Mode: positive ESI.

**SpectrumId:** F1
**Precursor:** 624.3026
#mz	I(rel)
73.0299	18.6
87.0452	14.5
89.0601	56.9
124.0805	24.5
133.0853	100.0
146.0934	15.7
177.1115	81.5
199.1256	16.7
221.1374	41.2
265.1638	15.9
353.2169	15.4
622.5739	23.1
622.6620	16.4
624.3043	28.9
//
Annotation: By mass alone: 89.0601 C4H9O2+. Commonly read as 89.0601 (polyethylene glycol unit), though other structures fit. Elutes at 0.3 min.

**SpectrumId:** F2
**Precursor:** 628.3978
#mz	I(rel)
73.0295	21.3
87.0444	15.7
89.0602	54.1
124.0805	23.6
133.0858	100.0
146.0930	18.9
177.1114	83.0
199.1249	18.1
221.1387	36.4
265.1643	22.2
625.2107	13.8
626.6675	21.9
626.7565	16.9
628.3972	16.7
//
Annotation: By mass alone: 89.0602 C4H9O2+, 87.0444 C4H7O2+. Commonly read as 89.0602 (polyethylene glycol unit), though other structures fit. Elutes at 0.3 min.

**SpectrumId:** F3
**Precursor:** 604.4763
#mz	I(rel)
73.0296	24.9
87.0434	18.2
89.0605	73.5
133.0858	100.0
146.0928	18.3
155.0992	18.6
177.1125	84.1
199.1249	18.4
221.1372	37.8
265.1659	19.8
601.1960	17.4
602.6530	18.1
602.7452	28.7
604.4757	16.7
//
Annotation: By mass alone: 89.0605 C4H9O2+, 87.0434 C4H7O2+. Commonly read as 89.0605 (polyethylene glycol unit), though other structures fit. Elutes at 0.3 min.

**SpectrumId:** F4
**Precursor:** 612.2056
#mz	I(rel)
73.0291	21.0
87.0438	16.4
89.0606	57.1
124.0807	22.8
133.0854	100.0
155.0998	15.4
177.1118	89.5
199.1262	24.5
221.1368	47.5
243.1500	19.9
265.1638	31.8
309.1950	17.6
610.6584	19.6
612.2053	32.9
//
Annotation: By mass alone: 89.0606 C4H9O2+, 87.0438 C4H7O2+, 73.0291 C3H5O2+. Commonly read as 89.0606 (polyethylene glycol unit), though other structures fit. Elutes at 0.3 min.

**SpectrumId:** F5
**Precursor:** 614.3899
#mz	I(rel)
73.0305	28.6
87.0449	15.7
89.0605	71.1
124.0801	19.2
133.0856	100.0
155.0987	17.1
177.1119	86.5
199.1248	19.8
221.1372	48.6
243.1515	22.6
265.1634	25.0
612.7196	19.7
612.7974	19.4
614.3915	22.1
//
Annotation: By mass alone: 89.0605 C4H9O2+, 87.0449 C4H7O2+. Commonly read as 89.0605 (polyethylene glycol unit), though other structures fit. Elutes at 0.3 min.

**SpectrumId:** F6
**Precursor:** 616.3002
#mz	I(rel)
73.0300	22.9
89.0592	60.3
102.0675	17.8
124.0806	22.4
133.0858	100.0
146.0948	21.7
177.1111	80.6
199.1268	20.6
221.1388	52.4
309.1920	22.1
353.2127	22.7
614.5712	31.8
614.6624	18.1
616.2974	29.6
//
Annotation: By mass alone: 89.0592 C4H9O2+. Commonly read as 89.0592 (polyethylene glycol unit), though other structures fit. Elutes at 0.3 min.

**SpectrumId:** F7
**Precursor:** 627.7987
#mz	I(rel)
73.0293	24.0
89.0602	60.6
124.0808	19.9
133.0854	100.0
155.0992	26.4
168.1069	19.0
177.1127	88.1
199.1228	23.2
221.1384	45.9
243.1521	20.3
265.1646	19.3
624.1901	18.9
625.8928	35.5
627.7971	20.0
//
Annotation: By mass alone: 89.0602 C4H9O2+, 73.0293 C3H5O2+. Commonly read as 89.0602 (polyethylene glycol unit), though other structures fit. Elutes at 0.3 min.

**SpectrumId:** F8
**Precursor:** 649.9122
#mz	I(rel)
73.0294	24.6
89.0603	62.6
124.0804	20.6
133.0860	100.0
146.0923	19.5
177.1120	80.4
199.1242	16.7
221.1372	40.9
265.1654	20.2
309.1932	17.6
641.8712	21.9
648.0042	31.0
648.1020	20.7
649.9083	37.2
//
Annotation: By mass alone: 146.0923 C5H12N3O2+, 89.0603 C4H9O2+, 73.0294 C3H5O2+. Commonly read as 89.0603 (polyethylene glycol unit), though other structures fit. Elutes at 0.3 min.

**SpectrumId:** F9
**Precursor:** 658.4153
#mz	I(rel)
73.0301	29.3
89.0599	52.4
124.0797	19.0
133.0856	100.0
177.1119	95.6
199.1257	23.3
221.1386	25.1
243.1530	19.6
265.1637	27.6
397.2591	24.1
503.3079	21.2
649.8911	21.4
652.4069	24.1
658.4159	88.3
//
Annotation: By mass alone: 89.0599 C4H9O2+. Commonly read as 89.0599 (polyethylene glycol unit), though other structures fit. Elutes at 0.3 min.

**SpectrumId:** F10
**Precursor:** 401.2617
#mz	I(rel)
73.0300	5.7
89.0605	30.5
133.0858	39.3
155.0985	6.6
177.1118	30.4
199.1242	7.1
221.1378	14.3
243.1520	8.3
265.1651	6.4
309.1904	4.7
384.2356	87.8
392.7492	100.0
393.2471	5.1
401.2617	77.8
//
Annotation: Precursor loses NH3 to 384.2356. By mass alone: 89.0605 C4H9O2+. Commonly read as 89.0605 (polyethylene glycol unit), though other structures fit. Elutes at 0.3 min.

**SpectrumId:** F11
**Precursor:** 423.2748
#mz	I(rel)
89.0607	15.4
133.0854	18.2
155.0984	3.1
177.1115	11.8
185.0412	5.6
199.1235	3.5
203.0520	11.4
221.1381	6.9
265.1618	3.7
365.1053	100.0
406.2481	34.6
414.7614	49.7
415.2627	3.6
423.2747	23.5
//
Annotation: Precursor loses NH3 to 406.2481. By mass alone: 89.0607 C4H9O2+. Commonly read as 89.0607 (polyethylene glycol unit), though other structures fit. Elutes at 0.3 min.

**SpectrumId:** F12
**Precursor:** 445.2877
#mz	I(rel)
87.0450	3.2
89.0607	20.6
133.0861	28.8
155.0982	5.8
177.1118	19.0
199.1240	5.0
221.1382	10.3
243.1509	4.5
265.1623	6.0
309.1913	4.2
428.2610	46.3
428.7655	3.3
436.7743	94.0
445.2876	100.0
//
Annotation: Precursor loses NH3 to 428.2610. By mass alone: 89.0607 C4H9O2+. Commonly read as 89.0607 (polyethylene glycol unit), though other structures fit. Elutes at 0.3 min.

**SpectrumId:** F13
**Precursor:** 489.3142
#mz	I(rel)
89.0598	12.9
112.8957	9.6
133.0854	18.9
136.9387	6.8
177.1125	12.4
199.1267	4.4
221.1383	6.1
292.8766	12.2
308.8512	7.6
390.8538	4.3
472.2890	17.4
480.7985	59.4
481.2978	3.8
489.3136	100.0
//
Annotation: Precursor loses NH3 to 472.2890. By mass alone: 89.0598 C4H9O2+. Commonly read as 89.0598 (polyethylene glycol unit), though other structures fit. Elutes at 0.3 min.

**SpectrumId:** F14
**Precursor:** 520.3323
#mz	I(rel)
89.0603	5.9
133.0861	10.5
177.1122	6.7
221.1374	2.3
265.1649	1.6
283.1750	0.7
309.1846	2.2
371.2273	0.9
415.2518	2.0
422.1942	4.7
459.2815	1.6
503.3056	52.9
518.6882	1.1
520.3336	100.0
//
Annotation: Likely undecaethylene glycol, OCCOCCOCCOCCOCCOCCOCCOCCOCCOCCOCCO (C22H46O12, [M+NH4]+). Likely class: Organooxygen compounds. Confidence 0.84. Elutes at 0.4 min.
Chance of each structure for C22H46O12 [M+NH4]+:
  undecaethylene glycol, OCCOCCOCCOCCOCCOCCOCCOCCOCCOCCOCCO (0.84)
  other (0.16)
Peak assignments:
  520.3336 C22H50NO12+ (precursor)
  503.3056 C22H47O12+
  221.1374 C10H21O5+ (piece *CCOCCOCCOCCOCCO)
  177.1122 C8H17O4+ (piece *CCOCCOCCOCCO)
  133.0861 C6H13O3+ (piece *CCOCCOCCO)
  89.0603 C4H9O2+ (piece *CCOCCO)

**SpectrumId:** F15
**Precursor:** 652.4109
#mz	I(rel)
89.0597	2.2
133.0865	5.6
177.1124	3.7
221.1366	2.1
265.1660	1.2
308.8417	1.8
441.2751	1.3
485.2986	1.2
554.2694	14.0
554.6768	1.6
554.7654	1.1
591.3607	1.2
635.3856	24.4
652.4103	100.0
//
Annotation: Tentatively HO-PEG14-OH, OCCOCCOCCOCCOCCOCCOCCOCCOCCOCCOCCOCCOCCOCCO (C28H58O15, [M+NH4]+). Likely class: Organooxygen compounds. Confidence 0.61. Elutes at 0.4 min.
Chance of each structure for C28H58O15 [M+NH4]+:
  HO-PEG14-OH, OCCOCCOCCOCCOCCOCCOCCOCCOCCOCCOCCOCCOCCOCCO (0.61)
  other (0.39)
Peak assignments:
  652.4103 C28H62NO15+ (precursor)
  635.3856 C28H59O15+
  591.3607 C26H55O14+
  265.1660 C12H25O6+
  177.1124 C8H17O4+
  133.0865 C6H13O3+
  89.0597 C4H9O2+

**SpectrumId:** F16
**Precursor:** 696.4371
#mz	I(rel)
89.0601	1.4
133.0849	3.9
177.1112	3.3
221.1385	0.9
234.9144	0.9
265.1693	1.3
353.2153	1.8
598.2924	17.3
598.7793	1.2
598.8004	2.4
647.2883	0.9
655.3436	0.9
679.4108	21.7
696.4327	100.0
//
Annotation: Precursor loses NH3 to 679.4108. By mass alone: 89.0601 C4H9O2+. Elutes at 0.4 min.

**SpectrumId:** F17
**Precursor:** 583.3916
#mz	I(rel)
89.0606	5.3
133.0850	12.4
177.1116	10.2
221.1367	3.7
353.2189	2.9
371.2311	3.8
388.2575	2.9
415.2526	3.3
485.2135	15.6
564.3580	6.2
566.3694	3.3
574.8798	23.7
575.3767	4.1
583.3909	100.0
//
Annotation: By mass alone: 89.0606 C4H9O2+. Commonly read as 89.0606 (polyethylene glycol unit), though other structures fit. Elutes at 0.5 min.

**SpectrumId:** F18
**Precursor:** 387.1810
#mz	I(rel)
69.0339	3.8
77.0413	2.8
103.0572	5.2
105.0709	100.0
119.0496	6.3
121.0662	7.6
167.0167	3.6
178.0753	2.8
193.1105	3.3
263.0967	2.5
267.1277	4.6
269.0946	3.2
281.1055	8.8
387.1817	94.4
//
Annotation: Best ion formula, uncertain: C22H27O6+. A better scan would help confirm this. Confidence 0.79. Elutes at 0.5 min.
Chance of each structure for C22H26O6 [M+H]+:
  Cc1ccc(C2OC3COC(c4ccc(C)cc4)OC3C(C(O)CO)O2)cc1 (0.33)
  Cc1ccc(C2OC3COC(c4ccccc4C)OC3C(C(O)CO)O2)cc1 (0.05)
  Cc1ccccc1C1OC2COC(c3ccccc3C)OC2C(C(O)CO)O1 (0.04)
  Cc1cccc(C2OC3COC(c4cccc(C)c4)OC3C(C(O)CO)O2)c1 (0.04)
  other (0.54)
Peak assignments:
  387.1817 C22H27O6+ (precursor)
  119.0496 C8H7O+
  105.0709 C8H9+

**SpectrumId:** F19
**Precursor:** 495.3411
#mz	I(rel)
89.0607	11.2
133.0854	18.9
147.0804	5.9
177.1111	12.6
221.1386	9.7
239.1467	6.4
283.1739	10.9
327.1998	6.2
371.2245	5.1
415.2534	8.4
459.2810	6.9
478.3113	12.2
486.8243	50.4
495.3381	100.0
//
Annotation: By mass alone: 89.0607 C4H9O2+. Commonly read as 89.0607 (polyethylene glycol unit), though other structures fit. Elutes at 0.5 min.

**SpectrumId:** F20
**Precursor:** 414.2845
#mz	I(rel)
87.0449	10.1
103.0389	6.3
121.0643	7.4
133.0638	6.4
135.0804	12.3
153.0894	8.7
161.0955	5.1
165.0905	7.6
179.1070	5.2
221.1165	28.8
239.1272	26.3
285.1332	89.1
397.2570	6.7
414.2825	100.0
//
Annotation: Ion C22H40NO6+, likely [M+NH4]+ of C22H36O6; structure open. Confidence 0.85. Elutes at 0.5 min.
Chance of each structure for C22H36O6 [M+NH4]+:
  CC(C)(C)CC(C)(C)c1ccc(OCCOCCOCCOCC(=O)O)cc1 (in silico) (0.11)
  2-[2-[2-[2-(4-octylphenoxy)ethoxy]ethoxy]ethoxy]acetic acid, CCCCCCCCc1ccc(OCCOCCOCCOCC(=O)O)cc1 (0.08)
  CCCCCC(C)(C)c1ccc(OCCOCCOCCOCC(=O)O)cc1 (0.05)
  other (0.76)
Peak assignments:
  414.2825 C22H40NO6+ (precursor)
  397.2570 C22H37O6+
  285.1332 C14H21O6+
  239.1272 C13H19O4+
  221.1165 C13H17O3+
  179.1070 C11H15O2+
  165.0905 C10H13O2+
  161.0955 C11H13O+
  135.0804 C9H11O+
  121.0643 C8H9O+
  103.0389 C4H7O3+
  87.0449 C4H7O2+

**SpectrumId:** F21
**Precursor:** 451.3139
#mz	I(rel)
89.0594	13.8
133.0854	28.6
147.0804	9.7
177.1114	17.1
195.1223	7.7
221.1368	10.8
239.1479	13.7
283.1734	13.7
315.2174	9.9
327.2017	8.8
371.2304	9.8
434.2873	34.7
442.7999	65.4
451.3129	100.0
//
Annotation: Precursor loses NH3 to 434.2873. By mass alone: 89.0594 C4H9O2+. Commonly read as 89.0594 (polyethylene glycol unit), though other structures fit. Elutes at 0.5 min.

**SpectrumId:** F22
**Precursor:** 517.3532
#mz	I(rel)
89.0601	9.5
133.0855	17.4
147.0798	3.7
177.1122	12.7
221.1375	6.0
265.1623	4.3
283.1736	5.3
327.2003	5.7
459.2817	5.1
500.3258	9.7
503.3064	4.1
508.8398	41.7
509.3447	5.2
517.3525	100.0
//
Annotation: Precursor loses NH3 to 500.3258. By mass alone: 89.0601 C4H9O2+. Commonly read as 89.0601 (polyethylene glycol unit), though other structures fit. Elutes at 0.5 min.

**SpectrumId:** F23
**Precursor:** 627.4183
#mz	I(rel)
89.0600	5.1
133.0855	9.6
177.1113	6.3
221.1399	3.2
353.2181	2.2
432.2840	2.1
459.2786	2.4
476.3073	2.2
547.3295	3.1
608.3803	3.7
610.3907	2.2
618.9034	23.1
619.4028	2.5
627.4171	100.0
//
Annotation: By mass alone: 89.0600 C4H9O2+. Commonly read as 89.0600 (polyethylene glycol unit), though other structures fit. Elutes at 0.5 min.

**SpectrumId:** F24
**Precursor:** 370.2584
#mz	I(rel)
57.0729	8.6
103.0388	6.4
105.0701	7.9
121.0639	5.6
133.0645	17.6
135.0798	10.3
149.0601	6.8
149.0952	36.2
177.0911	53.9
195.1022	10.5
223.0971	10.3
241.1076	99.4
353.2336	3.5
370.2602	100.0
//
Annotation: Ion C20H36NO5+, likely [M+NH4]+ of C20H32O5; structure open. Confidence 0.85. Elutes at 0.6 min.
Chance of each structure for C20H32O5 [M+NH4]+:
  CC(C)(C)CC(C)(C)c1ccc(OCCOCCOCC(=O)O)cc1 (in silico) (0.13)
  CCCCCC(C)(C)c1ccc(OCCOCCOCC(=O)O)cc1 (0.10)
  2-[2-[2-(4-octylphenoxy)ethoxy]ethoxy]acetic acid, CCCCCCCCc1ccc(OCCOCCOCC(=O)O)cc1 (0.03)
  other (0.74)
Peak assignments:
  370.2602 C20H36NO5+ (precursor)
  241.1076 C12H17O5+
  195.1022 C11H15O3+
  177.0911 C11H13O2+
  149.0601 C9H9O2+
  135.0798 C9H11O+
  133.0645 C9H9O+
  105.0701 C8H9+
  103.0388 C4H7O3+

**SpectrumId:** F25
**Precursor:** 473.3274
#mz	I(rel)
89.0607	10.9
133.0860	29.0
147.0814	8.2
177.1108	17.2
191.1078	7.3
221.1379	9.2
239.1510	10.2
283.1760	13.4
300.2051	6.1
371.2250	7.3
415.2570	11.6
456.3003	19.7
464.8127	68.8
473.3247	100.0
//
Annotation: Precursor loses NH3 to 456.3003. By mass alone: 89.0607 C4H9O2+. Commonly read as 89.0607 (polyethylene glycol unit), though other structures fit. Elutes at 0.6 min.

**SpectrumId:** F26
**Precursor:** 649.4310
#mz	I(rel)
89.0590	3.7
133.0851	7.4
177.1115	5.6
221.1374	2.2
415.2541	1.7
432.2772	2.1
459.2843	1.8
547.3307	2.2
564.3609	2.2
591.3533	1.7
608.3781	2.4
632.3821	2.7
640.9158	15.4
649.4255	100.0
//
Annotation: By mass alone: 89.0590 C4H9O2+. Commonly read as 89.0590 (polyethylene glycol unit), though other structures fit. Elutes at 0.6 min.

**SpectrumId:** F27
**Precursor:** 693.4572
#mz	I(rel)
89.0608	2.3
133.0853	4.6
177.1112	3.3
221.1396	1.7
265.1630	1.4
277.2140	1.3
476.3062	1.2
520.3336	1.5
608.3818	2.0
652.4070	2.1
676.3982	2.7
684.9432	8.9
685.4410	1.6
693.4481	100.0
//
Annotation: By mass alone: 89.0608 C4H9O2+. Commonly read as 89.0608 (polyethylene glycol unit), though other structures fit. Elutes at 0.6 min.

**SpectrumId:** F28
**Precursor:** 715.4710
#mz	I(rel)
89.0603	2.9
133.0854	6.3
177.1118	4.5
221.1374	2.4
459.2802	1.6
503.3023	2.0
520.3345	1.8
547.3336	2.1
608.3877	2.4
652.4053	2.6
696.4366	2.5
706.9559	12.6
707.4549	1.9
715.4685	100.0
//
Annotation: By mass alone: 89.0603 C4H9O2+. Commonly read as 89.0603 (polyethylene glycol unit), though other structures fit. Elutes at 0.6 min.

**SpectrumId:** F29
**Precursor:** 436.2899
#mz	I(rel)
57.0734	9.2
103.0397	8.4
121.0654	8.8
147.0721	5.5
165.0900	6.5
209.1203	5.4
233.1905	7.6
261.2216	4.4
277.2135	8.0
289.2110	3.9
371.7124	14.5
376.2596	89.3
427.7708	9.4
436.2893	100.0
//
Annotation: By mass alone: 121.0654 C8H9O+, 103.0397 C4H7O3+. Elutes at 0.6 min.

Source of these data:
Study design: Rats selectively bred for low (LCR) or high (HCR) running capacity were sampled at rest or after 10 minutes of exercise. Mitochondria isolated from gastrocnemius muscle were profiled by lipidomics-style LC-MS. The design compares exercise versus rest and the two lines.
This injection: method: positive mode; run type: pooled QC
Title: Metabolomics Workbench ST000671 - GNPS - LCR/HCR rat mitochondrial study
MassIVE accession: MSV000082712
